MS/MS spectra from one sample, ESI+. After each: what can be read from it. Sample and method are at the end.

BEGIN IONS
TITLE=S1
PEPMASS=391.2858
355.263 100 C24H35O2+ (2 H2O lost)
373.271 89 C24H37O3+ (H2O lost)
337.253 50 C24H33O+ (3 H2O lost)
374.274 19
319.258 14
358.011 13
360.014 13
338.263 12
161.136 11
356.268 11
338.995 10
250.946 9
322.053 9
160.082 9
145.099 9
375.286 9
173.068 8
175.112 8 C12H15O+
END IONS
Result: Likely formula C24H38O4 ([M+H]+, ion C24H39O4+). Class: Steroids and steroid derivatives. Estimated probability 0.72. tR 294 s.

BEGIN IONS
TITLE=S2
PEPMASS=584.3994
584.400 100 C32H58NO6S+ (precursor)
486.429 91 C32H56NO2+ (H2O4S lost)
487.433 13
297.126 13
121.103 12
504.441 12 C32H58NO3+ (SO3 lost)
337.109 12
347.097 10
543.282 9
567.170 9
459.099 8
215.028 7
324.050 7
343.153 7
499.193 7
284.898 7
346.197 7
217.198 7 C13H29S+
END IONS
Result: Ion formula probably C32H58NO6S+. Estimated probability 0.55. tR 285 s.

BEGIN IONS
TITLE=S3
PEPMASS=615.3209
313.151 100
615.312 58 C33H44N4NaO6+ (precursor)
202.088 51 C12H12NO2+
511.210 41 C30H32NaO6+ (C3H12N4 lost)
413.235 22
529.220 18
325.156 17
431.254 17
190.082 16 C6H12N3O4+
611.269 15
493.200 13
512.217 13 C28H31N3NaO5+ (C5H13NO lost)
136.924 12
147.066 12
552.235 12
365.154 11
192.925 10
530.222 10 C28H33N3NaO6+ (C5H11N lost)
END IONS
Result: Ion formula probably C33H44N4NaO6+. This scan alone may not settle the call. Estimated probability 0.67. tR 282 s.
Ranked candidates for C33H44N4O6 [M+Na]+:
- Urobilinogen, CCC1=C(C)C(Cc2[nH]c(Cc3[nH]c(CC4NC(=O)C(C)=C4CC)c(C)c3CCC(=O)O)c(CCC(=O)O)c2C)NC1=O: 29%
- something else: 71%

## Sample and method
Source: Homo sapiens
Instrument: impact
Clinical group: healthy
Extract: ethanol-water (9:1)
Time: day 24
Material: feces
Method: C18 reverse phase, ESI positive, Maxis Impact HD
Dataset: Malawi Legume Study
Tags: Stool, metabolomics
